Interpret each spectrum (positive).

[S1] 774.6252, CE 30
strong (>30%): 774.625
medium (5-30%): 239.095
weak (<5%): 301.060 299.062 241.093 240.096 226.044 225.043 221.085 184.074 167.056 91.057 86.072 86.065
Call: Fragments with one fitting formula: 167.056 C6H7N4O2+. Retention 462 s.

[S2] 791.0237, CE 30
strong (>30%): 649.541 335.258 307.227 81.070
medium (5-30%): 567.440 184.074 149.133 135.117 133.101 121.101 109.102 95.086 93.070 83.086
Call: Fragments with one fitting formula: 149.133 C11H17+, 135.117 C10H15+, 121.101 C9H13+, 109.102 C8H13+, 95.086 C7H11+, 93.070 C7H9+, 83.086 C6H11+, 81.070 C6H9+. Retention 234 s.

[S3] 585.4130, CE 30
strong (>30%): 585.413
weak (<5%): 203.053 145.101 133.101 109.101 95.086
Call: Best ion formula, uncertain: C34H58NaO6+. Confidence 0.53. Retention 228 s.
Peak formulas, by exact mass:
  95.086 C7H11+
  109.101 C8H13+
  133.101 C10H13+
  145.101 C11H13+
  203.053 C6H12NaO6+
  585.413 precursor
Possible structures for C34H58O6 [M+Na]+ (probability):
  CC(=O)OCC12CCC(C)(C)CC1C(O)C(C)(C1(C)CCC3C(C)(C)C(OC(C)=O)CCC3(C)C1CCO)CC2: 0.37
  something else: 0.63

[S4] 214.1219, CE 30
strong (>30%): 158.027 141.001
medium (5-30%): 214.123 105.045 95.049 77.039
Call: Fragments with one fitting formula: 95.049 C6H7O+, 77.039 C6H5+. The spectrum may be mixed. Retention 44 s.

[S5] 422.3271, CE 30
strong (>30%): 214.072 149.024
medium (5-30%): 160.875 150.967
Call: Best ion formula, uncertain: C25H44NO4+. This ion alone may not settle the call. Retention 201 s.

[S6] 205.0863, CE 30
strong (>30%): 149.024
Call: Composition C12H13O3+; not identified further. Confidence 0.98. Retention 276 s.
Peak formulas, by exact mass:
  149.024 C8H5O3+ loss of C4H8

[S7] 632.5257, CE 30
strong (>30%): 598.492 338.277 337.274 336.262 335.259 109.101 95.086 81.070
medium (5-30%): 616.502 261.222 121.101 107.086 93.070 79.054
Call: Composition C39H70NO5+; not identified further. Likely class: Glycerolipids. Confidence 0.99. Retention 325 s.
Peak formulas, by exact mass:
  79.054 C6H7+
  81.070 C6H9+
  93.070 C7H9+
  95.086 C7H11+
  107.086 C8H11+
  109.101 C8H13+
  121.101 C9H13+
  261.222 C18H29O+
  335.259 C21H35O3+
  337.274 C21H37O3+

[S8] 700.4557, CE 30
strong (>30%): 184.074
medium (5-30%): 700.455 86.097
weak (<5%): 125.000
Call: Best ion formula, uncertain: C35H68NNaO9P+. This ion alone may not settle the call. Confidence 0.78. Retention 114 s.
Peak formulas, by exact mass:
  86.097 C5H12N+
  700.455 precursor

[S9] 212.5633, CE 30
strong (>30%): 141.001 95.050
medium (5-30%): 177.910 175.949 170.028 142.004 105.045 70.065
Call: Unassigned. Retention 253 s.

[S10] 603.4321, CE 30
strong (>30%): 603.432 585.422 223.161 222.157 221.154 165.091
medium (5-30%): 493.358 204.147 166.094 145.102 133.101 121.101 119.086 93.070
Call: Precursor loses H2O to 585.422. Fragments with one fitting formula: 165.091 C10H13O2+, 145.102 C11H13+, 133.101 C10H13+, 121.101 C9H13+, 119.086 C9H11+, 93.070 C7H9+. Retention 184 s.

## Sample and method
Source: Arabidopsis thaliana
Acquired on: Thermo Q Exactive HF hybrid Orbitrap
Material: plant tissue
Method: lipidomics, CSH C18, positive mode
Data set: Arabidopsis Nit1 knockout metabolomics
